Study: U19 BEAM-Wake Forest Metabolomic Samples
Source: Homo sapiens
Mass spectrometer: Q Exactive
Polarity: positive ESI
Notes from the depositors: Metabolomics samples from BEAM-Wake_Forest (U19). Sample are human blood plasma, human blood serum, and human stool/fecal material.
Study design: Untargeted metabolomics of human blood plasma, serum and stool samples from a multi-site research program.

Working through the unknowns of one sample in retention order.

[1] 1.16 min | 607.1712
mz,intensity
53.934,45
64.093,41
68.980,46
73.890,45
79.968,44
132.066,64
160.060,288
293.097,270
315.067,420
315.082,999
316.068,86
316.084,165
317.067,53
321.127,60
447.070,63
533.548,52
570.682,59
Likely EDTA, O=C(O)CN(CCN(CC(=O)O)CC(=O)O)CC(=O)O (C10H16N2O8, [2M+Na]+). This ion alone may not settle the call.

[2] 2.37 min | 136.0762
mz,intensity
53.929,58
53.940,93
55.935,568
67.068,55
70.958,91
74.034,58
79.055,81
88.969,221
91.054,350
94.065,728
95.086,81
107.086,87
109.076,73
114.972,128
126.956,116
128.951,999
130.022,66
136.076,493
Ion formula probably C8H10NO+. May be an in-source fragment.

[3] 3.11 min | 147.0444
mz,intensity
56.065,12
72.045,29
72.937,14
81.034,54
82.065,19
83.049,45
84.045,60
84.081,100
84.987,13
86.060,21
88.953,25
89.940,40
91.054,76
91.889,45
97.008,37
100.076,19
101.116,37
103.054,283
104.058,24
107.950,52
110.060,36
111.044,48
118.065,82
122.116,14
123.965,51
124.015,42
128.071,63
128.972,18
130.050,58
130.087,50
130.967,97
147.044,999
Neutral losses: CO2 to 103.054. Low-mass fragments fit 103.054 C8H7+, 91.054 C7H7+, 84.081 C5H10N+. Commonly read as 91.054 (benzyl or tropylium), 84.081 (lysine or pipecolate immonium), though other structures fit.

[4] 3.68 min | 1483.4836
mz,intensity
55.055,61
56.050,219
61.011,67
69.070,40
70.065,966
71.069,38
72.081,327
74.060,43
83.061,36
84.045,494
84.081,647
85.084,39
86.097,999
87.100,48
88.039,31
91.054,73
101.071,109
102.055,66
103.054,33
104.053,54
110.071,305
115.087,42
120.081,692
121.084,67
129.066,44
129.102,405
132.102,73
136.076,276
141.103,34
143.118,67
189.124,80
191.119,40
Low-mass fragments fit 120.081 C8H10N+, 86.097 C5H12N+, 70.065 C4H8N+. Commonly read as 120.081 (phenylalanine immonium), 86.097 (leucine or isoleucine immonium), 70.065 (proline immonium), though other structures fit.

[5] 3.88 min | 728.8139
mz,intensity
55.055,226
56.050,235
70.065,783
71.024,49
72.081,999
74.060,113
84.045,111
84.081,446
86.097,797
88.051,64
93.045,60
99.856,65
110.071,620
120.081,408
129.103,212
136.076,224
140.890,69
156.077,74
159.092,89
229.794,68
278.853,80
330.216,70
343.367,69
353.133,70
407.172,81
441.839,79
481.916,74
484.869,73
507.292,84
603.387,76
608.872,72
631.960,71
Low-mass fragments fit 86.097 C5H12N+, 72.081 C4H10N+, 70.065 C4H8N+. Commonly read as 86.097 (leucine or isoleucine immonium), 70.065 (proline immonium), though other structures fit.

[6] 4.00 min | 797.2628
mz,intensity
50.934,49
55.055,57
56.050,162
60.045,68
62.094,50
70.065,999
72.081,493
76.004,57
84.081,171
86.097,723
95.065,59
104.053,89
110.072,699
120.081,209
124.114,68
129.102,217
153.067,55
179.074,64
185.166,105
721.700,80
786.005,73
Low-mass fragments fit 110.072 C5H8N3+, 86.097 C5H12N+, 70.065 C4H8N+. Commonly read as 110.072 (histidine immonium), 86.097 (leucine or isoleucine immonium), 70.065 (proline immonium), though other structures fit.

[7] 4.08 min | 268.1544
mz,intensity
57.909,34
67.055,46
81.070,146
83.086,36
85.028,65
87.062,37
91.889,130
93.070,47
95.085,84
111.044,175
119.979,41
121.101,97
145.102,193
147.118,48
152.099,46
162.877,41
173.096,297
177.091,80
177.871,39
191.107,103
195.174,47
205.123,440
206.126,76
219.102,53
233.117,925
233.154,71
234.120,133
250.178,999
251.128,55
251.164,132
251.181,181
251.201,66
Peaks explained: 233.117 C14H17O3+, 205.123 C13H17O2+. C14H22NO4+; most likely C14H18O4 as [M+NH4]+. No structure assigned.

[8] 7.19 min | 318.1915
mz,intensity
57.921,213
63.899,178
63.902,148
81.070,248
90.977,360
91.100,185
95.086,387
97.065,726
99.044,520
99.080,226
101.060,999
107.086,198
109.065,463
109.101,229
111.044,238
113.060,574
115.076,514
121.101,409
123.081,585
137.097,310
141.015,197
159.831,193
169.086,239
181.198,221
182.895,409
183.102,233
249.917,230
Peaks explained: 123.081 C8H11O+, 113.060 C6H9O2+, 101.060 C5H9O2+, 97.065 C6H9O+. C15H28NO6+; most likely C15H24O6 as [M+NH4]+. No structure assigned.

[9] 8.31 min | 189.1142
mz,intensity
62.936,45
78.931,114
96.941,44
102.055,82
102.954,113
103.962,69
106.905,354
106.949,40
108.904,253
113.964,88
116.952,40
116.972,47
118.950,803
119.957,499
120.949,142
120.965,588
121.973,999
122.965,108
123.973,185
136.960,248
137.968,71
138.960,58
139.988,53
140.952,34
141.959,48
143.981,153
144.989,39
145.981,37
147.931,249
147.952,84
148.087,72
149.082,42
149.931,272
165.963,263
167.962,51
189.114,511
Ion formula probably C10H13N4+. The call may need more than this one scan. Some main peaks are unassigned, so the spectrum may be mixed.
